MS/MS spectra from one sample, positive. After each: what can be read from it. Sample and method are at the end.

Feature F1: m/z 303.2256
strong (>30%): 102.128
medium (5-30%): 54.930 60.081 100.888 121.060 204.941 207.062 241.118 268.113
No confident match or formula. It comes off at 1623 s. Energy setting: 21.

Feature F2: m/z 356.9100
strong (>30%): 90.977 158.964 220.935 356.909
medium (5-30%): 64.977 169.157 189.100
Reads as inorganic or metal-containing ion. Estimated probability 0.80. It comes off at 1634 s. Energy setting: 21.

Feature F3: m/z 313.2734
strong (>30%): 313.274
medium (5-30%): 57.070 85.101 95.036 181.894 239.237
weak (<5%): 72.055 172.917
The ion is C19H37O3+. A better scan would help confirm this. It comes off at 1622 s. Energy setting: 21.

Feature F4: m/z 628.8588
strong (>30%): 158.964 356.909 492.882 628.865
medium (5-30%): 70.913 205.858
Reads as inorganic or metal-containing ion. Estimated probability 0.80. It comes off at 1628 s. Energy setting: 21.

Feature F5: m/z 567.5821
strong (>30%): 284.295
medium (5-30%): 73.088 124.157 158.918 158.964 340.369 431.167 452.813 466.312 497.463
Ion formula probably C36H75N2O2+. Estimated probability 0.51. It comes off at 1632 s. Energy setting: 21.

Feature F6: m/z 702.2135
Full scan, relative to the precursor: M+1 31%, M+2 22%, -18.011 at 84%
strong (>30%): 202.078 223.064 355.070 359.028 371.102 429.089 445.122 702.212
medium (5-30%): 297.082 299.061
Reads as siloxane background ion. Estimated probability 0.95. It comes off at 1630 s. Energy setting: 21.

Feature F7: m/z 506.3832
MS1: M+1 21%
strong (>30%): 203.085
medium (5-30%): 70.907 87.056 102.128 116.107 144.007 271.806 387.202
Ion formula probably C30H52NO5+. A better scan would help confirm this. Estimated probability 0.75. It comes off at 1627 s. Energy setting: 21.

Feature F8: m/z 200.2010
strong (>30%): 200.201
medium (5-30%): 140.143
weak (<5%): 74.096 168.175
Likely formula C12H25NO ([M+H]+, ion C12H26NO+). Estimated probability 0.76. It comes off at 1634 s. Energy setting: 21.

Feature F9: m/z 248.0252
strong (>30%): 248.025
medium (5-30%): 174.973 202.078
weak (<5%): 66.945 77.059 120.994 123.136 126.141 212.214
Ion formula probably C8H11ClN3O2S+. A better scan would help confirm this. It comes off at 1631 s. Energy setting: 21.

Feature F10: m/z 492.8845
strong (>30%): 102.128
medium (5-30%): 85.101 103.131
No confident match or formula. The spectrum may be mixed. It comes off at 1634 s. Energy setting: 21.

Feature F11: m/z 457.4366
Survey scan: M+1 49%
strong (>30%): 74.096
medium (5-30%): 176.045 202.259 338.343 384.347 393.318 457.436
Ion formula probably C27H57N2O3+. Estimated probability 0.81. It comes off at 1624 s. Energy setting: 21.

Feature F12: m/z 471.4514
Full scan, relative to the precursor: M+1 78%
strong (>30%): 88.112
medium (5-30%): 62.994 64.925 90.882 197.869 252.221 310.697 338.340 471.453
Not annotated. It comes off at 1628 s. Energy setting: 21.

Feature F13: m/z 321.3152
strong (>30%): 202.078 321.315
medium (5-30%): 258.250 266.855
Ion formula probably C22H41O+. A better scan would help confirm this. It comes off at 1630 s. Energy setting: 21.

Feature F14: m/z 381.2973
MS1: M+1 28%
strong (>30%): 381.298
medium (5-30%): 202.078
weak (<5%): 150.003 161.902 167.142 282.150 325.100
The ion is C21H42NaO4+. This ion alone may not settle the call. It comes off at 1631 s. Energy setting: 21.

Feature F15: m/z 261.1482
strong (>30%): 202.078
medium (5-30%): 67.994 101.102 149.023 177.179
Ion formula probably C16H21O3+. It comes off at 1629 s. Energy setting: 21.

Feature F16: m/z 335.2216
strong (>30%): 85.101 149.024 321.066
Main product ions: 149.024 C8H5O3+, 85.101 C6H13+. [M+H]+ of C20H30O4; a weak lead is Dihexyl phthalate, CCCCCCOC(=O)c1ccccc1C(=O)OCCCCCC or something close to it. Estimated probability 0.52. It comes off at 1623 s. Energy setting: 21.
Candidates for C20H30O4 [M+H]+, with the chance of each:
0.36 Dihexyl phthalate, CCCCCCOC(=O)c1ccccc1C(=O)OCCCCCC
0.64 something else

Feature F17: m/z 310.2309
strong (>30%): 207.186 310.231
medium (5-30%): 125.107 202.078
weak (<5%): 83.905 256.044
Tentatively N,N'-dicyclohexylthiomorpholine-4-carboximidamide, C1CCC(N=C(NC2CCCCC2)N2CCSCC2)CC1 (C17H31N3S, [M+H]+). A better scan would help confirm this. Estimated probability 0.52. It comes off at 1631 s. Energy setting: 21.
Candidates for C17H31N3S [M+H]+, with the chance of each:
0.52 N,N'-dicyclohexylthiomorpholine-4-carboximidamide, C1CCC(N=C(NC2CCCCC2)N2CCSCC2)CC1
0.48 something else

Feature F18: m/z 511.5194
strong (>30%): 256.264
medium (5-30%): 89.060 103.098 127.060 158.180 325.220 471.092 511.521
Ion formula probably C32H67N2O2+. Estimated probability 0.68. It comes off at 1622 s. Energy setting: 21.

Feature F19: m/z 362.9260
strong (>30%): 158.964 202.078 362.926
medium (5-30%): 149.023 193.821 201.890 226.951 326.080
Probably not a sample metabolite as such: salt cluster ion, C5H5O10Na6+. Estimated probability 0.95. It comes off at 1630 s. Energy setting: 21.

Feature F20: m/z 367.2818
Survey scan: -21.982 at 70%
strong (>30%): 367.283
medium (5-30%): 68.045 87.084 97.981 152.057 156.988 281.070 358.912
Ion formula probably C20H40NaO4+. This ion alone may not settle the call. It comes off at 1629 s. Energy setting: 21.

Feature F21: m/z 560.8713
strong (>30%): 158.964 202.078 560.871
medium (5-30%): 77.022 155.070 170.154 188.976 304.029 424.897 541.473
Reads as inorganic or metal-containing ion. A better scan would help confirm this. Estimated probability 0.78. It comes off at 1631 s. Energy setting: 21.

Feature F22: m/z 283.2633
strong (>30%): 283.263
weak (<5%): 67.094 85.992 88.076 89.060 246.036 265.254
A weak lead: FA 18:1, C18H34O2, [M+H]+. It comes off at 1633 s. Energy setting: 21.

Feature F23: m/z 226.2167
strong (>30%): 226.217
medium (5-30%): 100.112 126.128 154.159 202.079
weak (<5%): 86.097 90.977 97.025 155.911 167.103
Ion formula probably C14H28NO+. It comes off at 1630 s. Energy setting: 21.

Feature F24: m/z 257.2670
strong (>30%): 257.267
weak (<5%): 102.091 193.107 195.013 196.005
The ion is C16H34NO+. What was isolated is the M+1 isotope of that ion. It comes off at 1634 s. Energy setting: 21.

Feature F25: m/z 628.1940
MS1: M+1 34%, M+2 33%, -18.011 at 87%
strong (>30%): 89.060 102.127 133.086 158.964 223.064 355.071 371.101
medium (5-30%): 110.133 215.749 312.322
Reads as siloxane background ion. Estimated probability 0.95. It comes off at 1620 s. Energy setting: 21.

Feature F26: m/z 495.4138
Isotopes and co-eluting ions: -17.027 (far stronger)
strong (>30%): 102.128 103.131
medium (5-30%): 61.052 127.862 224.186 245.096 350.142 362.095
Ion formula probably C29H55N2O4+. This ion alone may not settle the call. It comes off at 1632 s. Energy setting: 21.

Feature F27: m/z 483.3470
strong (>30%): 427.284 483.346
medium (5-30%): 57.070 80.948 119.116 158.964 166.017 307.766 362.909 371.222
Ion formula probably C31H47O4+. A better scan would help confirm this. Estimated probability 0.79. It comes off at 1635 s. Energy setting: 21.

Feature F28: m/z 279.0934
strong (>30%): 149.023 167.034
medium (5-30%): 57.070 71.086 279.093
Ion formula probably C18H16OP+. The call may need more than this one scan. Some main peaks are unassigned, so the spectrum may be mixed. It comes off at 1633 s. Energy setting: 21.

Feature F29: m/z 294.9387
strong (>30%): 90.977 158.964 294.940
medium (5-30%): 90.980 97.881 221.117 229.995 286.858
Probably not a sample metabolite as such: salt cluster ion, C4O4F6Na3+. Estimated probability 0.95. It comes off at 1628 s. Energy setting: 21.

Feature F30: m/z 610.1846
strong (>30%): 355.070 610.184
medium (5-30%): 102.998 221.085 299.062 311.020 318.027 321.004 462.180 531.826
Reads as siloxane background ion. A better scan would help confirm this. Estimated probability 0.93. It comes off at 1623 s. Energy setting: 21.

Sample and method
Species: Homo sapiens; human cytomegalovirus
Instrument: Thermo Orbitrap Exploris 240
Preparation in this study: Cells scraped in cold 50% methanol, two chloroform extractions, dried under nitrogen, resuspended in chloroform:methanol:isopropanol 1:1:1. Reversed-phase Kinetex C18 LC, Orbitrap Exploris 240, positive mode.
Sample: strain: primary human foreskin fibroblasts (HFF); time: 72 hours post infection; treatment: HCMV infection with phosphonoacetic acid; material: cultured primary fibroblast cells; method: positive mode, reversed phase C18; dose: 100 ug/mL
Title: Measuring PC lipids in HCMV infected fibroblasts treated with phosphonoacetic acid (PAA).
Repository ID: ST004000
